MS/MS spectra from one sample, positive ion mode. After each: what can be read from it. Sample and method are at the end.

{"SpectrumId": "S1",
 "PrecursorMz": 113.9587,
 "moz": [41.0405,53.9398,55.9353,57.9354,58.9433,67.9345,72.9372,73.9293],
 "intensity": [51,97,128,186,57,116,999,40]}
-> Reads as inorganic or metal-containing ion. Estimated probability 0.80.

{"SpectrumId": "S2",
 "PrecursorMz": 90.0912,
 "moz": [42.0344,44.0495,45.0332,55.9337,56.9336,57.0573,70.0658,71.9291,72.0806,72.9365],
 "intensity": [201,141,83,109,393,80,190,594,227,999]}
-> Composition C4H12NO+; not identified further. Much of the strong signal is not assigned to this ion.

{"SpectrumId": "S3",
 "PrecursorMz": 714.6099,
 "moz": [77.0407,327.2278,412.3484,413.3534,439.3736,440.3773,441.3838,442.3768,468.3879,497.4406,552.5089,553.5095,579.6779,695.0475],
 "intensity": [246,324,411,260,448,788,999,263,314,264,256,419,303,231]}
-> No confident match or formula.

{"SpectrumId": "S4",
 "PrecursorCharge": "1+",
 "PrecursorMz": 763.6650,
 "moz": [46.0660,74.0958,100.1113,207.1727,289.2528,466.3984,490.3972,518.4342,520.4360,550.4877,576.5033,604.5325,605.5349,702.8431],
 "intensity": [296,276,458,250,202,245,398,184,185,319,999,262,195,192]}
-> Fragments with one fitting formula: 100.1113 C6H14N+, 74.0958 C4H12N+.

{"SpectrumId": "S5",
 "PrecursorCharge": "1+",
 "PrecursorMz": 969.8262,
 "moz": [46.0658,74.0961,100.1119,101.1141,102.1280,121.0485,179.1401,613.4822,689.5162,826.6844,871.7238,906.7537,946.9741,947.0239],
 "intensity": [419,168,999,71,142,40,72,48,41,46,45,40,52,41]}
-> Fragments with one fitting formula: 102.1280 C6H16N+, 100.1119 C6H14N+, 74.0961 C4H12N+, 46.0658 C2H8N+.

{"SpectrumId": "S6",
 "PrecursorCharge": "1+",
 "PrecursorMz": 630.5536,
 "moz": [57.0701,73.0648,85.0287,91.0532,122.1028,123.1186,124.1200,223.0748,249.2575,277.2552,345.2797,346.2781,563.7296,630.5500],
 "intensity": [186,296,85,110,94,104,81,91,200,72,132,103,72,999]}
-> Fragments with one fitting formula: 85.0287 C4H5O2+, 73.0648 C4H9O+, 57.0701 C4H9+.

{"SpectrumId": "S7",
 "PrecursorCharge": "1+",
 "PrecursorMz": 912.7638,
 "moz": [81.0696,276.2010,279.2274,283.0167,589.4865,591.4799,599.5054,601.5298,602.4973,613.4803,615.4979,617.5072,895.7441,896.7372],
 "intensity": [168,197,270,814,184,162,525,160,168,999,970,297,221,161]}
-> Ion formula probably C57H102NO7+. Estimated probability 0.57.
Annotated peaks: 81.0696 C6H9+ | 599.5054 C39H67O4+ | 602.4973 C34H68NO7+ | 613.4803 C39H65O5+ | 615.4979 C39H67O5+ | 896.7372 C56H98NO7+ (loss of CH4)

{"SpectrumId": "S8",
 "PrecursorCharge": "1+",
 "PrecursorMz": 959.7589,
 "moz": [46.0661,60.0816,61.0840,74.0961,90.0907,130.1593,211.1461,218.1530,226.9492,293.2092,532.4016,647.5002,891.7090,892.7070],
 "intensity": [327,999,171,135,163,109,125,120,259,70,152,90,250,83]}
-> Fragments with one fitting formula: 130.1593 C8H20N+, 90.0907 C4H12NO+, 74.0961 C4H12N+.

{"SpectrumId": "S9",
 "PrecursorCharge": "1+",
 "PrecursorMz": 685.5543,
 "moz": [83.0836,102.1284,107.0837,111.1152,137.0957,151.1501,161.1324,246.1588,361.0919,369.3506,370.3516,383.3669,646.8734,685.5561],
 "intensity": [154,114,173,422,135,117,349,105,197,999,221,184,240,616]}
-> Fragments with one fitting formula: 161.1324 C12H17+, 102.1284 C6H16N+.

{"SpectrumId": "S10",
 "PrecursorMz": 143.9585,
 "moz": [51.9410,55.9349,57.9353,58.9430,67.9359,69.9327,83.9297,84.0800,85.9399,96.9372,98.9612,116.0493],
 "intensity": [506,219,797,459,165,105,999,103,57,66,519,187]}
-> Reads as inorganic or metal-containing ion. Estimated probability 0.80.

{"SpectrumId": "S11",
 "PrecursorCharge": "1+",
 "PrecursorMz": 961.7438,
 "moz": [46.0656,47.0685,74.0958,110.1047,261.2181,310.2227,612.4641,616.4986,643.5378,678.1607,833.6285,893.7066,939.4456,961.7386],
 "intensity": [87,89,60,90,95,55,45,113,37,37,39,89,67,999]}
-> Fragments with one fitting formula: 74.0958 C4H12N+, 46.0656 C2H8N+.

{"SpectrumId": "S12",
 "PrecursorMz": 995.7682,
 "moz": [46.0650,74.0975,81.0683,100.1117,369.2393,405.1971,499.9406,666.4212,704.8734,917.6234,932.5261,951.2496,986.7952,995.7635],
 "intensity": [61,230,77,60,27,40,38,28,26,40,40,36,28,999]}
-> Fragments with one fitting formula: 100.1117 C6H14N+, 46.0650 C2H8N+.

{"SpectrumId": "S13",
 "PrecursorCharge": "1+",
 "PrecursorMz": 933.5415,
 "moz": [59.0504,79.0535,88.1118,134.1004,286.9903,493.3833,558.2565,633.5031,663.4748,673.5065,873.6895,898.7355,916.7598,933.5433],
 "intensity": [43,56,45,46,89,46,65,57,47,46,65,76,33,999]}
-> Fragments with one fitting formula: 88.1118 C5H14N+, 79.0535 C6H7+.

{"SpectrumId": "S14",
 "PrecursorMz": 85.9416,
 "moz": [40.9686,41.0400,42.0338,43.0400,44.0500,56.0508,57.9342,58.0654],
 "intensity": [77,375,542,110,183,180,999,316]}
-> Unknown.

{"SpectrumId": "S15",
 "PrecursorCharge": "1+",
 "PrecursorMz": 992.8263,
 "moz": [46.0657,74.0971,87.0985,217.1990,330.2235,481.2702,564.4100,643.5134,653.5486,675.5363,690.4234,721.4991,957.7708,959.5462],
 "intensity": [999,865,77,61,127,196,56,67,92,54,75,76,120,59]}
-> Fragments with one fitting formula: 74.0971 C4H12N+, 46.0657 C2H8N+.

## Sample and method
Species: Homo sapiens
Mass spectrometer: 6545 Q-TOF LC/MS
Data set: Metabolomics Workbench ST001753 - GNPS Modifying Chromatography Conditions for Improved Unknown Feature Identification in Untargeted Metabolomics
Keywords: GNPS
